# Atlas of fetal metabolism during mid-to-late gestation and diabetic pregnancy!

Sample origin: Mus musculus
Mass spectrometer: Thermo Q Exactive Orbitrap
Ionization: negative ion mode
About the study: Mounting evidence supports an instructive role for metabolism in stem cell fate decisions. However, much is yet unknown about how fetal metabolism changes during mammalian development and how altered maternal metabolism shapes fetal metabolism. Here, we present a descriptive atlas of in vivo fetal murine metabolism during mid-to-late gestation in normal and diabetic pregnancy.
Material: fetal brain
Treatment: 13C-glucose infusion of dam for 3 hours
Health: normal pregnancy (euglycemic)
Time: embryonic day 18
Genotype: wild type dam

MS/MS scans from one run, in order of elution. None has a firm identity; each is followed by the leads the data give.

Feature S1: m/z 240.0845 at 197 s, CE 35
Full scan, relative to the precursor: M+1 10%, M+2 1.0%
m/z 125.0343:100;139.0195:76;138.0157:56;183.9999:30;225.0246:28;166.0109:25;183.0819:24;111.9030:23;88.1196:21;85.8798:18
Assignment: The ion is C9H15NNaO5-. Another ion of the same compound would help confirm this. Much of the strong signal is not assigned to this ion.

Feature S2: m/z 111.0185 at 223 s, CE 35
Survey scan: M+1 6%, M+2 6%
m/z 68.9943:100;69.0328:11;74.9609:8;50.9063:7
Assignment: Reads as inorganic or metal-containing ion. This scan alone may not settle the call.

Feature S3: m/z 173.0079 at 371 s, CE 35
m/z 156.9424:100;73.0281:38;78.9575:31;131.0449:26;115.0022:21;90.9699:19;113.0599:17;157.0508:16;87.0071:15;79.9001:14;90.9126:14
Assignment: The ion is C6H5O6-. This scan alone may not settle the call. Much of the strong signal is not assigned to this ion. The spectrum may be mixed.

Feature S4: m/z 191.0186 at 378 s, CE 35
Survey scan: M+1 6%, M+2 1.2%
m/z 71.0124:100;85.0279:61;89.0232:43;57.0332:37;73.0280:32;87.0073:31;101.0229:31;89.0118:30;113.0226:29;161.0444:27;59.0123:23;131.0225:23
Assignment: Tentative composition C6H7O7-. This scan alone may not settle the call. Much of the strong signal is not assigned to this ion.

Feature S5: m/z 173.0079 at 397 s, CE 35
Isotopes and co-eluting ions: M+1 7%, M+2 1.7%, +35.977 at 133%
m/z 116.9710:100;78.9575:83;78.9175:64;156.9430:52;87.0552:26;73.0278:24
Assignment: Reads as inorganic or metal-containing ion.

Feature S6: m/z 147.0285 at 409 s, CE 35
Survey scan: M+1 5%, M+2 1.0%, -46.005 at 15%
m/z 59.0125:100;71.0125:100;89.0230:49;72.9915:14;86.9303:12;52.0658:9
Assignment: Tentative composition C5H7O5-.

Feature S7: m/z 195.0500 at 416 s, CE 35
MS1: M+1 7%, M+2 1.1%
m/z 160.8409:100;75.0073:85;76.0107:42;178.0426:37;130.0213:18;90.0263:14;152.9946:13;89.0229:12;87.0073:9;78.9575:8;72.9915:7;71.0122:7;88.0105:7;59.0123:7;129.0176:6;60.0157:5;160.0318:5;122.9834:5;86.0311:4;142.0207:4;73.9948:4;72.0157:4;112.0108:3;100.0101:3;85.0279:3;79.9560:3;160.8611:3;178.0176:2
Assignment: The ion is C6H11O7-. Much of the strong signal is not assigned to this ion.

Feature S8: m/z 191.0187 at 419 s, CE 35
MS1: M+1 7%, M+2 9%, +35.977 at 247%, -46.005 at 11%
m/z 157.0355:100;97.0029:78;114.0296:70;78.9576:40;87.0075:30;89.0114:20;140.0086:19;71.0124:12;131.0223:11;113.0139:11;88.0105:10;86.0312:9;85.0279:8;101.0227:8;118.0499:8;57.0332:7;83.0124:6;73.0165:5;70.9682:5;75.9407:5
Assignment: The ion is C6H7O7-. This scan alone may not settle the call. Much of the strong signal is not assigned to this ion.

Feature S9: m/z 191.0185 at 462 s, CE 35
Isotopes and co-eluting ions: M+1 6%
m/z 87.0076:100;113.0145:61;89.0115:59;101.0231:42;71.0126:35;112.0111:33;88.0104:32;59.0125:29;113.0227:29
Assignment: Tentative composition C6H7O7-. Much of the strong signal is not assigned to this ion.

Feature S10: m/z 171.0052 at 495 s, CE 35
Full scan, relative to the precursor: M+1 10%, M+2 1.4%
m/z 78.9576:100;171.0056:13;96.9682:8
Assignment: Likely formula C3H9O6P ([M-H]-, ion C3H8O6P-).

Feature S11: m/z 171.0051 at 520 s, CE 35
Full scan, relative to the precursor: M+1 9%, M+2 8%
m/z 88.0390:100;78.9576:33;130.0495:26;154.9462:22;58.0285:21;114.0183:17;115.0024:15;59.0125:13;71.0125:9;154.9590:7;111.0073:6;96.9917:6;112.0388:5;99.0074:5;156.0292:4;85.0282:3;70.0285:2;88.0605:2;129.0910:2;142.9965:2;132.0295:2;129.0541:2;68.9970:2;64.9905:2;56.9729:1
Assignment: The ion is C3H8O6P-. This scan alone may not settle the call.

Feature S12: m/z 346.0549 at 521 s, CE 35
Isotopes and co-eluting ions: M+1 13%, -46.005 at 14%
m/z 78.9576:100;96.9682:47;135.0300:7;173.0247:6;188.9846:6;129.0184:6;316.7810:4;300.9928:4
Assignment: Tentative composition C9H17NO11P-. Another ion of the same compound would help confirm this.
